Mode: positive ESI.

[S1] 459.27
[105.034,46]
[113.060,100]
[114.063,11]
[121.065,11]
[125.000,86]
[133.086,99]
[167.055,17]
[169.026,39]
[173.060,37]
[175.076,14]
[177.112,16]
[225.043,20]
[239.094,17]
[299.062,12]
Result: By mass alone: 121.065 C8H9O+, 113.060 C6H9O2+. Observed at 17.6 min.

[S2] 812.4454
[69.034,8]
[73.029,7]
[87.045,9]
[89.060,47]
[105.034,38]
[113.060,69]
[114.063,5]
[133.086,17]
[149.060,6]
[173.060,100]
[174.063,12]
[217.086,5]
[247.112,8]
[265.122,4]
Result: By mass alone: 113.060 C6H9O2+, 89.060 C4H9O2+, 87.045 C4H7O2+. Observed at 17.7 min.

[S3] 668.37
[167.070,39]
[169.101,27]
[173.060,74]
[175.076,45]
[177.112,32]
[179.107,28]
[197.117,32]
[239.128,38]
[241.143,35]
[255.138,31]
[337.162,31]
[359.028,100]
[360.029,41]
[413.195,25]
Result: No annotation. Observed at 17.5 min.

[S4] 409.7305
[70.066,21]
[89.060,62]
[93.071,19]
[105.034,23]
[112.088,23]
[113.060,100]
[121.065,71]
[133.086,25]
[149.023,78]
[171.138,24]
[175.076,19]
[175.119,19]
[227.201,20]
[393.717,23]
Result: By mass alone: 121.065 C8H9O+, 113.060 C6H9O2+, 89.060 C4H9O2+. Observed at 17.8 min.

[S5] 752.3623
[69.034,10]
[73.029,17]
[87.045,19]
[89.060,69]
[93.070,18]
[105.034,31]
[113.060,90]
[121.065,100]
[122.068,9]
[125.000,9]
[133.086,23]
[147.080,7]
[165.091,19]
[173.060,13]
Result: By mass alone: 121.065 C8H9O+, 113.060 C6H9O2+, 89.060 C4H9O2+. Observed at 17.6 min.

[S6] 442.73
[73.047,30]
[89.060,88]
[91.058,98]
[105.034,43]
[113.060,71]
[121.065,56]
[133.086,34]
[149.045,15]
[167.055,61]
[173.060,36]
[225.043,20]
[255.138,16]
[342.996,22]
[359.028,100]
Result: By mass alone: 121.065 C8H9O+, 113.060 C6H9O2+, 89.060 C4H9O2+. Observed at 17.5 min.

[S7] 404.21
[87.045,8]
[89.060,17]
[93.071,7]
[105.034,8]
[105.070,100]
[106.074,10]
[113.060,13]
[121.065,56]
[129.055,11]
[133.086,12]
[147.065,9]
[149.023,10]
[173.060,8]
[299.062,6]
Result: By mass alone: 121.065 C8H9O+, 105.070 C8H9+, 89.060 C4H9O2+. Observed at 17.6 min.

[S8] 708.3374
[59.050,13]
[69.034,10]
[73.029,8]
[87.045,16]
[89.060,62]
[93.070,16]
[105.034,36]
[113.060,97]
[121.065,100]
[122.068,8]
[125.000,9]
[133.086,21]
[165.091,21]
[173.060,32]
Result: By mass alone: 121.065 C8H9O+, 113.060 C6H9O2+, 89.060 C4H9O2+. Observed at 17.7 min.

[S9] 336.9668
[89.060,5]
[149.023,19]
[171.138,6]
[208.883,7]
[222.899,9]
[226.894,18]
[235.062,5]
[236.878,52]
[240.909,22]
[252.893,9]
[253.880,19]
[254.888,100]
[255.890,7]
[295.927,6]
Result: Reads as inorganic or metal-containing ion. Observed at 17.8 min.

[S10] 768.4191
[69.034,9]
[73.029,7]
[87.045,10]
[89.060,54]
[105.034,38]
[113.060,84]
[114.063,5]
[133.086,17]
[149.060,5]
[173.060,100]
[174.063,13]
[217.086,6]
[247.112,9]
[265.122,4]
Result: By mass alone: 113.060 C6H9O2+, 89.060 C4H9O2+, 87.045 C4H7O2+. Observed at 17.7 min.

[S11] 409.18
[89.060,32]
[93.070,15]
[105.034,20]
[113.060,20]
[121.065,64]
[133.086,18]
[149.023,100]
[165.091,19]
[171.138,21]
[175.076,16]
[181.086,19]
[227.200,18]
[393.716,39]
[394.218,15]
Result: By mass alone: 121.065 C8H9O+, 113.060 C6H9O2+, 89.060 C4H9O2+. Observed at 17.8 min.

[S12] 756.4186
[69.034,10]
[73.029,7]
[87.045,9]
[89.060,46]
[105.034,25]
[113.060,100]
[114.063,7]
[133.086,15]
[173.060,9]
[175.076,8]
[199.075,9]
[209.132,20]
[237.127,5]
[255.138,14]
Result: By mass alone: 113.060 C6H9O2+, 89.060 C4H9O2+, 69.034 C4H5O+. Observed at 17.7 min.

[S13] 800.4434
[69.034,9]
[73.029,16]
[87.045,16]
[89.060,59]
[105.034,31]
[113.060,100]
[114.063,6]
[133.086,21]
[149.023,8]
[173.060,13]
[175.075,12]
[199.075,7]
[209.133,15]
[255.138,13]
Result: By mass alone: 113.060 C6H9O2+, 89.060 C4H9O2+, 87.045 C4H7O2+. Observed at 17.6 min.

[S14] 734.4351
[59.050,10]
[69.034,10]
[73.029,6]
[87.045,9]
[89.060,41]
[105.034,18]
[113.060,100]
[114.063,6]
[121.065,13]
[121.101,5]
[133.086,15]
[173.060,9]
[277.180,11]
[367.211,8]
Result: By mass alone: 121.065 C8H9O+, 113.060 C6H9O2+, 89.060 C4H9O2+. Observed at 17.7 min.

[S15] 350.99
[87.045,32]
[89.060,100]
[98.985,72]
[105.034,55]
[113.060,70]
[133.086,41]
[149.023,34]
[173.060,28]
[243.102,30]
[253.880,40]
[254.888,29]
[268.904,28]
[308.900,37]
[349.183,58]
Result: By mass alone: 113.060 C6H9O2+, 89.060 C4H9O2+, 87.045 C4H7O2+. Observed at 17.6 min.

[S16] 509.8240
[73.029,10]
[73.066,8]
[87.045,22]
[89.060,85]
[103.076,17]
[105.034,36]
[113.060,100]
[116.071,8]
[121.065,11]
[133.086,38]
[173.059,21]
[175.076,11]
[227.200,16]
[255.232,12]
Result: By mass alone: 113.060 C6H9O2+, 89.060 C4H9O2+, 87.045 C4H7O2+. Observed at 17.6 min.

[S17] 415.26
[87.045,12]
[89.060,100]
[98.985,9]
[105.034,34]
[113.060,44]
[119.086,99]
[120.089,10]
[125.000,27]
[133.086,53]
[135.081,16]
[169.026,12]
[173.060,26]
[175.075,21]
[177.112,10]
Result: By mass alone: 119.086 C9H11+, 113.060 C6H9O2+, 89.060 C4H9O2+. Observed at 17.6 min.

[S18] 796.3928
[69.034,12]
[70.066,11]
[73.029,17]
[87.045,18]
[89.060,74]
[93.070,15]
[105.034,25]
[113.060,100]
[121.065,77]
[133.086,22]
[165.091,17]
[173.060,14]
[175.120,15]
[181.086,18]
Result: By mass alone: 121.065 C8H9O+, 113.060 C6H9O2+, 89.060 C4H9O2+. Observed at 17.5 min.

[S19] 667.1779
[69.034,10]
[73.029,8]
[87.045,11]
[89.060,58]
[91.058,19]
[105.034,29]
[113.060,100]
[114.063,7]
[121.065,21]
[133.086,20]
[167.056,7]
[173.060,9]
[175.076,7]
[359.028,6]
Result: By mass alone: 121.065 C8H9O+, 113.060 C6H9O2+, 89.060 C4H9O2+. Observed at 17.7 min.

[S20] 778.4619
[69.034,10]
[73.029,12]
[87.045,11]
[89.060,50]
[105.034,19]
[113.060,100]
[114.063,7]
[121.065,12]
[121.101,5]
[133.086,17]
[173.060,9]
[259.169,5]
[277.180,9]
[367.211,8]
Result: By mass alone: 121.065 C8H9O+, 113.060 C6H9O2+, 89.060 C4H9O2+. Observed at 17.5 min.

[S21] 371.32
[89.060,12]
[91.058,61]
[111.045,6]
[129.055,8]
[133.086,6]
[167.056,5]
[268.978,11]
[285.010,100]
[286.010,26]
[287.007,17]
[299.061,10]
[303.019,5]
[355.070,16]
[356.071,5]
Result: Reads as siloxane background ion. Observed at 17.7 min.

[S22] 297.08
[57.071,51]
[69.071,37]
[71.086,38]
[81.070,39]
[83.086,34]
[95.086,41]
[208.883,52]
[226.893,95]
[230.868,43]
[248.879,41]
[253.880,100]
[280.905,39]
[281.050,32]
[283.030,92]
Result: By mass alone: 95.086 C7H11+, 81.070 C6H9+, 71.086 C5H11+. Observed at 17.7 min.

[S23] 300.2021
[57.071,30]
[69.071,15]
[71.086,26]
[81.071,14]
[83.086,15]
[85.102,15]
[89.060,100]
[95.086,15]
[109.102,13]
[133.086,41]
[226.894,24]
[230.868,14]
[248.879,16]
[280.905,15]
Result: By mass alone: 89.060 C4H9O2+, 83.086 C6H11+, 71.086 C5H11+. Observed at 17.7 min.

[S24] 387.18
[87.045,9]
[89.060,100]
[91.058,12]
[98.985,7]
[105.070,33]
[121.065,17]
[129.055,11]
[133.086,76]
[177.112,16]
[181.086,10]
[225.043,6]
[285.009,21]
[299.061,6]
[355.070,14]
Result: By mass alone: 121.065 C8H9O+, 105.070 C8H9+, 89.060 C4H9O2+. Observed at 17.5 min.

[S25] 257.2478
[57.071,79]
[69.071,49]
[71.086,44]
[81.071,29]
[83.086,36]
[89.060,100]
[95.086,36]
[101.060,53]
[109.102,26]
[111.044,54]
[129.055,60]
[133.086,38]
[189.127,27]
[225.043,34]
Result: By mass alone: 101.060 C5H9O2+, 89.060 C4H9O2+, 69.071 C5H9+. Observed at 17.7 min.

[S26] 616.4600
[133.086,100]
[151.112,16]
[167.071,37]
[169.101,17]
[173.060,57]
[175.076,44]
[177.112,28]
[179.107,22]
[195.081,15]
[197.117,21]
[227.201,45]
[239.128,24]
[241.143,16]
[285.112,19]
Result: Unassigned. Observed at 17.8 min.

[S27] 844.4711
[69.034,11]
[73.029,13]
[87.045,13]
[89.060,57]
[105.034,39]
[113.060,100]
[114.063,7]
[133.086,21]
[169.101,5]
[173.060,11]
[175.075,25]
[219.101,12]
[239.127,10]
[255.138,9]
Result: By mass alone: 113.060 C6H9O2+, 89.060 C4H9O2+, 73.029 C3H5O2+. Observed at 17.5 min.

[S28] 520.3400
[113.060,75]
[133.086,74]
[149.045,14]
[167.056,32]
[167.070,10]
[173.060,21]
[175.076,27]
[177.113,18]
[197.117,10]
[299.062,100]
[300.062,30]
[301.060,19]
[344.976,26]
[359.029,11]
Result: By mass alone: 149.045 C5H9O5+, 113.060 C6H9O2+. Observed at 17.6 min.

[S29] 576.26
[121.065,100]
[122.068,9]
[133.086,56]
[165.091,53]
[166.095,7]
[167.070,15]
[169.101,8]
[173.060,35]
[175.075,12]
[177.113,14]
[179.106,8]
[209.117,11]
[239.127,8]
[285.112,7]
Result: By mass alone: 121.065 C8H9O+. Observed at 17.7 min.

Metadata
Organism: Theonella swinhoei
Acquired on: Q Exactive
Sample: material: whole sponge; strain: yellow chemotype
Data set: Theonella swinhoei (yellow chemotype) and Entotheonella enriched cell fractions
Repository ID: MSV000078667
